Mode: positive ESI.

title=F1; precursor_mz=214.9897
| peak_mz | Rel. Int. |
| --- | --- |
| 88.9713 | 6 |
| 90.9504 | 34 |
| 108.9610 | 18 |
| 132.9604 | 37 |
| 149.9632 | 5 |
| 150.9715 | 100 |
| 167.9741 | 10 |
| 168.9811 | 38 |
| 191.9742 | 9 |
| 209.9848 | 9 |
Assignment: Likely inorganic or metal-containing ion. Confidence 0.80. It comes off at 592 s.

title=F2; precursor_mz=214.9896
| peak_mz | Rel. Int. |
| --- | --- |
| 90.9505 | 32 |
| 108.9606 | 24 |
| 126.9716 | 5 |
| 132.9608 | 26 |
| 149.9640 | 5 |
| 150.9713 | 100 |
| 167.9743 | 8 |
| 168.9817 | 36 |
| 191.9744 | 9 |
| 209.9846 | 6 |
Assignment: Likely inorganic or metal-containing ion. Confidence 0.80. It comes off at 596 s.

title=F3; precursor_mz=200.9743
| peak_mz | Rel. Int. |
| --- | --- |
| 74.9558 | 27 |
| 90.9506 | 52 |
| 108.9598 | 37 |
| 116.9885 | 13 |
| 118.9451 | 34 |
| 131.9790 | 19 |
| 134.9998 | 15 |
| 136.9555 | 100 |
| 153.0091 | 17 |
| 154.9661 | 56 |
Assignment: Likely inorganic or metal-containing ion. Confidence 0.80. It comes off at 598 s.

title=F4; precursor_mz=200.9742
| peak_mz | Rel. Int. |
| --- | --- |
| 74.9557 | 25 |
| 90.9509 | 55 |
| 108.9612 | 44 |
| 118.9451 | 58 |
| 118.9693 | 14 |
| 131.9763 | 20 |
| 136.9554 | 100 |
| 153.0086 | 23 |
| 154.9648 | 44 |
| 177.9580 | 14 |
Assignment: Likely inorganic or metal-containing ion. Confidence 0.80. It comes off at 599 s.

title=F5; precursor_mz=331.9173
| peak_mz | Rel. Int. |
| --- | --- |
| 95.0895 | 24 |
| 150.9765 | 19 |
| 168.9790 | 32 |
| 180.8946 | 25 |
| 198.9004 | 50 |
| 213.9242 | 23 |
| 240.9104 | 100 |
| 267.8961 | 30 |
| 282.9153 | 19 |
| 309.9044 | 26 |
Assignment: Formula: undetermined. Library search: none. It comes off at 600 s.

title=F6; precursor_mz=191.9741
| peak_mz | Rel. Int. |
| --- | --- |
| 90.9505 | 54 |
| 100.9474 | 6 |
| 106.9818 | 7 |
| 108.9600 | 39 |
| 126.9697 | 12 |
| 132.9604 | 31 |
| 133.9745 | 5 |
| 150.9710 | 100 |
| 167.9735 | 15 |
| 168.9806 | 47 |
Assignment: Likely inorganic or metal-containing ion. Confidence 0.80. It comes off at 600 s.

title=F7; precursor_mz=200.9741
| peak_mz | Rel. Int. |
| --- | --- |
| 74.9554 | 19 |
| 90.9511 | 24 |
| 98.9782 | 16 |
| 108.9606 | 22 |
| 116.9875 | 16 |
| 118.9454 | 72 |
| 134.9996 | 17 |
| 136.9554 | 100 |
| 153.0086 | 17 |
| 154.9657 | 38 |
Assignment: Likely inorganic or metal-containing ion. Confidence 0.80. It comes off at 601 s.

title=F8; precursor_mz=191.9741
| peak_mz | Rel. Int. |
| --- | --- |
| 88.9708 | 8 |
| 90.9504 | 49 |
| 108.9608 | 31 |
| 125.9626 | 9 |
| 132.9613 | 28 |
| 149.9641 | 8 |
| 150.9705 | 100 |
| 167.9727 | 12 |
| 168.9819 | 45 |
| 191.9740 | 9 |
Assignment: Likely inorganic or metal-containing ion. Confidence 0.80. It comes off at 602 s.

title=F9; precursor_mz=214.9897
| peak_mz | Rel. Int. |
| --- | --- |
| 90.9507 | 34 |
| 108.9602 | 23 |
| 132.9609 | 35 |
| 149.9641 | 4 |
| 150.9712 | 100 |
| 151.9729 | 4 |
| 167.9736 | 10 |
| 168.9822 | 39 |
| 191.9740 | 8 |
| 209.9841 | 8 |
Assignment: Likely inorganic or metal-containing ion. Confidence 0.80. It comes off at 602 s.

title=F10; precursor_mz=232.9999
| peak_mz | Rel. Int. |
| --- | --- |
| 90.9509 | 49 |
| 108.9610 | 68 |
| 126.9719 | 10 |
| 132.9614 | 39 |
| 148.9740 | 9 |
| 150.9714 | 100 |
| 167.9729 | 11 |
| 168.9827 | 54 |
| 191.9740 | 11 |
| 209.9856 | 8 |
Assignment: Likely inorganic or metal-containing ion. Confidence 0.80. It comes off at 604 s.

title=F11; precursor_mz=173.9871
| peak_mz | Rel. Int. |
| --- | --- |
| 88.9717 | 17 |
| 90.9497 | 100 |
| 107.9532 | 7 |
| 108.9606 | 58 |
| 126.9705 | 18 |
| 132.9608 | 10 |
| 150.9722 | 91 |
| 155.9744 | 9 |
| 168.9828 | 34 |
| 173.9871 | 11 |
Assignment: Likely inorganic or metal-containing ion. Confidence 0.80. It comes off at 604 s.

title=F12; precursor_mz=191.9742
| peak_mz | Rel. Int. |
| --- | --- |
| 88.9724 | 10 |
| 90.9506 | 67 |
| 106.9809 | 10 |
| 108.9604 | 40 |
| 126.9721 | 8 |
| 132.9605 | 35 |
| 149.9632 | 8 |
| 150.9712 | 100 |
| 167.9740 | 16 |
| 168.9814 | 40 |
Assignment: Likely inorganic or metal-containing ion. Confidence 0.80. It comes off at 604 s.

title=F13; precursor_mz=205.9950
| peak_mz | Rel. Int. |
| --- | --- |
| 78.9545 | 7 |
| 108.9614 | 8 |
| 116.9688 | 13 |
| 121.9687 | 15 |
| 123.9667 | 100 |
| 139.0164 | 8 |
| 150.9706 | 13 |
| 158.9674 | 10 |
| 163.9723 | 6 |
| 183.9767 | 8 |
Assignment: Formula candidates: C6H8NO3S2+, score 0.09. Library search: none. It comes off at 604 s.

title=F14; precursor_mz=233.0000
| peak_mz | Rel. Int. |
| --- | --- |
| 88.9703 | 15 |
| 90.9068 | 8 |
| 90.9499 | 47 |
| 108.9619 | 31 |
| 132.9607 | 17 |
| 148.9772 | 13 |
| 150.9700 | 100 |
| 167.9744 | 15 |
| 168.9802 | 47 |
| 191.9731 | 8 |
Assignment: Likely inorganic or metal-containing ion. Confidence 0.80. It comes off at 605 s.

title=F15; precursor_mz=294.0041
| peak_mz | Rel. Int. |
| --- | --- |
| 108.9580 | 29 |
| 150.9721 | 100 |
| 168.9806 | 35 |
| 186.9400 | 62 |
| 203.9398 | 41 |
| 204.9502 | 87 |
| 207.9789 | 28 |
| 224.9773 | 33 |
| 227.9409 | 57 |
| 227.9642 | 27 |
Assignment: Formula: undetermined. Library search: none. It comes off at 606 s.

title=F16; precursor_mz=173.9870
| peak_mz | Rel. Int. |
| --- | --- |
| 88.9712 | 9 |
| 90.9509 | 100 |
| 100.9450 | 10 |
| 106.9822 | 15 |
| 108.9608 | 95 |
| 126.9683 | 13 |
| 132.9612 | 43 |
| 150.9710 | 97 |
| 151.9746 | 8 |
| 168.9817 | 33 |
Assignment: Likely inorganic or metal-containing ion. Confidence 0.80. It comes off at 607 s.

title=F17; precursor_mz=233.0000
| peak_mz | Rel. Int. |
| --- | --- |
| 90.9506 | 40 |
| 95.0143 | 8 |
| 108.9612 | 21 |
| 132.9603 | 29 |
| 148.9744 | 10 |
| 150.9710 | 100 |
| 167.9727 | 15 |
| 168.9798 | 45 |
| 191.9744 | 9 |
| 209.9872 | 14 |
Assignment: Likely inorganic or metal-containing ion. Confidence 0.80. It comes off at 608 s.

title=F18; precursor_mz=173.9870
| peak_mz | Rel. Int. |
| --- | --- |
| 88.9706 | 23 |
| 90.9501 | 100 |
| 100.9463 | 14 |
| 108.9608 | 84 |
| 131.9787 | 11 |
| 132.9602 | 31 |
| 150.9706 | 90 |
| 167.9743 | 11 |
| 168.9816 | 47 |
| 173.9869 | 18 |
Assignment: Likely inorganic or metal-containing ion. Confidence 0.80. It comes off at 608 s.

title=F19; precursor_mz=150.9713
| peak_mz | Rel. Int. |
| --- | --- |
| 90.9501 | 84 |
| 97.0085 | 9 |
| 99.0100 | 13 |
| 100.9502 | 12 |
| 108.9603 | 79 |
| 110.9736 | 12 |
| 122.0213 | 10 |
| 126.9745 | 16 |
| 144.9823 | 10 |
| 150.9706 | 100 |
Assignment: Precursor loses C2H2O to 108.9603, C2H4O2 to 90.9501. Formula: undetermined. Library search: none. It comes off at 613 s.

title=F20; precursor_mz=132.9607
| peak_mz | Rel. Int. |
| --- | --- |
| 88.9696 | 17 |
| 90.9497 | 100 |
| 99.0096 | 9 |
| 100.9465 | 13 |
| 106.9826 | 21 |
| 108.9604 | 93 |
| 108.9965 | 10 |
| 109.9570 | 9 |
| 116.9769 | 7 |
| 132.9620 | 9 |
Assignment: Likely inorganic or metal-containing ion. Confidence 0.80. It comes off at 613 s.

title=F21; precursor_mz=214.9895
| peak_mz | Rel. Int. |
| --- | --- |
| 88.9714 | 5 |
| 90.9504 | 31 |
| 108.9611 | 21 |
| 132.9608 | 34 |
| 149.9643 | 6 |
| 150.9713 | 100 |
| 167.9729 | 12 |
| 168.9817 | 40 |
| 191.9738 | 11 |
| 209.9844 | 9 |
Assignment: Likely inorganic or metal-containing ion. Confidence 0.80. It comes off at 613 s.

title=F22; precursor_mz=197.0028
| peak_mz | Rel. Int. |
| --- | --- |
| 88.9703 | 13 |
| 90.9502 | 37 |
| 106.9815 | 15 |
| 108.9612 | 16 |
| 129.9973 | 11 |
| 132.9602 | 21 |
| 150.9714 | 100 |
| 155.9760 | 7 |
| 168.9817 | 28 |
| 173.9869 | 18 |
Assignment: Likely inorganic or metal-containing ion. Confidence 0.80. It comes off at 614 s.

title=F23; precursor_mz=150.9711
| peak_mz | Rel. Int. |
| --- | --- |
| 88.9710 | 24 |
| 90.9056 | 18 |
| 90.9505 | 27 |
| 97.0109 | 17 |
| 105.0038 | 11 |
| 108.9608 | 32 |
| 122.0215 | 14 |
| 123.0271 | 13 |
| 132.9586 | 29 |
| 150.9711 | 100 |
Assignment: Precursor loses C2H2O to 108.9608, C2H4O2 to 90.9505. Formula: undetermined. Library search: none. It comes off at 614 s.

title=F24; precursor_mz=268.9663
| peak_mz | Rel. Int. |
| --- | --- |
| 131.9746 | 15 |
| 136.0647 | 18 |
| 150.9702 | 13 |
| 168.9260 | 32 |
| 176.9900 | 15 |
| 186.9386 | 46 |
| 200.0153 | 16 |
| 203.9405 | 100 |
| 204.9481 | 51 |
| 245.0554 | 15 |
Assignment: Precursor loses CH2O2 + H2O to 204.9481. Formula candidates: C6H7Cl2N4O2S+, score 0.11. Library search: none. It comes off at 615 s.

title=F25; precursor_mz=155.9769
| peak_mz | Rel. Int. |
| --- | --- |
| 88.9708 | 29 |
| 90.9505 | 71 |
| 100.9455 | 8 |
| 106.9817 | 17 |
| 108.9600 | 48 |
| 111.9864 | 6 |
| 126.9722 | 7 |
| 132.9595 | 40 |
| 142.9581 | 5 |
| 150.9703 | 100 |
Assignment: Likely inorganic or metal-containing ion. Confidence 0.80. It comes off at 615 s.

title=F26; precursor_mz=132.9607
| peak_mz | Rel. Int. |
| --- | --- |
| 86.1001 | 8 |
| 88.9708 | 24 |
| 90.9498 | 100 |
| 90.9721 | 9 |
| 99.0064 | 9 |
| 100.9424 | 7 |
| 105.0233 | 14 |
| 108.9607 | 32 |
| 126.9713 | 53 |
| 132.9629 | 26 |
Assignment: Likely inorganic or metal-containing ion. Confidence 0.80. It comes off at 616 s.

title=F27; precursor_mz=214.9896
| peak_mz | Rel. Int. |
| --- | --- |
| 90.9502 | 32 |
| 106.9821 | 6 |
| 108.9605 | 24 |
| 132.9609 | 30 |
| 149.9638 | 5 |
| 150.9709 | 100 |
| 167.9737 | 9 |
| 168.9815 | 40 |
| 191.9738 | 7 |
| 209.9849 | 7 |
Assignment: Likely inorganic or metal-containing ion. Confidence 0.80. It comes off at 616 s.

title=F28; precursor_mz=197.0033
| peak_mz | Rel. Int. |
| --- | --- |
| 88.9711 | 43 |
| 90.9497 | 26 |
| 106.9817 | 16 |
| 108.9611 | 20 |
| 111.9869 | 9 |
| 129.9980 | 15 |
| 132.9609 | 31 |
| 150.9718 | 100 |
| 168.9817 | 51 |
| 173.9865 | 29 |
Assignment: Likely inorganic or metal-containing ion. Confidence 0.80. It comes off at 616 s.

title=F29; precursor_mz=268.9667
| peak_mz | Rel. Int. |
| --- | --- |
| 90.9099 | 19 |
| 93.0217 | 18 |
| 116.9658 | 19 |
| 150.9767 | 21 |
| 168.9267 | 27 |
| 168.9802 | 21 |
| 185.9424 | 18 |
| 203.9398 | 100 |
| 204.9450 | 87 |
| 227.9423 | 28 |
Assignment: Formula candidates: C6H7Cl2N4O2S+, score 0.09. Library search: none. It comes off at 617 s.

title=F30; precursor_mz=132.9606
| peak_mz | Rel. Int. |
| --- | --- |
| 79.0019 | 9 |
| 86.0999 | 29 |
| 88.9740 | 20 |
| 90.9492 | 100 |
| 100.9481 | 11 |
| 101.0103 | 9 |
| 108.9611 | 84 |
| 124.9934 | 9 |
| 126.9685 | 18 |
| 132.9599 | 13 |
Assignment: Likely inorganic or metal-containing ion. Confidence 0.80. It comes off at 617 s.

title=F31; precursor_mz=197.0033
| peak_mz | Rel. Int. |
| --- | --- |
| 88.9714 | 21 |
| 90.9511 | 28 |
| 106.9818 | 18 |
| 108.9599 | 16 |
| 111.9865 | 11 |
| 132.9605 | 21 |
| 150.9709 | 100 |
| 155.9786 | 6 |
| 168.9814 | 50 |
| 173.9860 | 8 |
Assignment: Likely inorganic or metal-containing ion. Confidence 0.80. It comes off at 618 s.

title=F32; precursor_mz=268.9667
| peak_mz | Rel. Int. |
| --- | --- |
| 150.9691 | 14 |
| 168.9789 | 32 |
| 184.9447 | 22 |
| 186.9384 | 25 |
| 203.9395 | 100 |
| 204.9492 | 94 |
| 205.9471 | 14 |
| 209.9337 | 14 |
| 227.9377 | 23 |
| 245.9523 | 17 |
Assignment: Precursor loses CH2O2 + H2O to 204.9492. Formula candidates: C6H7Cl2N4O2S+, score 0.12. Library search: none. It comes off at 618 s.

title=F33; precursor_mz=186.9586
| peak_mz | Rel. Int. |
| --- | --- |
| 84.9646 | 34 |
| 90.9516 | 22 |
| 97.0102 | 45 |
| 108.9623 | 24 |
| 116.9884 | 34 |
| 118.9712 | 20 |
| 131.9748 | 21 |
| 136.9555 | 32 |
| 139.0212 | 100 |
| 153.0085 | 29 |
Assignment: Likely inorganic or metal-containing ion. A better scan would help confirm this. Confidence 0.78. It comes off at 619 s.

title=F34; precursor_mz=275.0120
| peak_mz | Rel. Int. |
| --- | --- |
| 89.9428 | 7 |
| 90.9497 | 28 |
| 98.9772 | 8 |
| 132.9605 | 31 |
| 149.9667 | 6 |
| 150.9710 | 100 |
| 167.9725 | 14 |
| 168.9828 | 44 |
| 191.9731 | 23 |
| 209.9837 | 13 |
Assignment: Likely inorganic or metal-containing ion. Confidence 0.80. It comes off at 619 s.

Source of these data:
The study covers: Mus musculus, Leishmania major
Mass spectrometer: maXis
Title: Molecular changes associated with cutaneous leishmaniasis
Keywords: Leishmania major, cutaneous leishmaniasis, footpads, cell culture, parasite
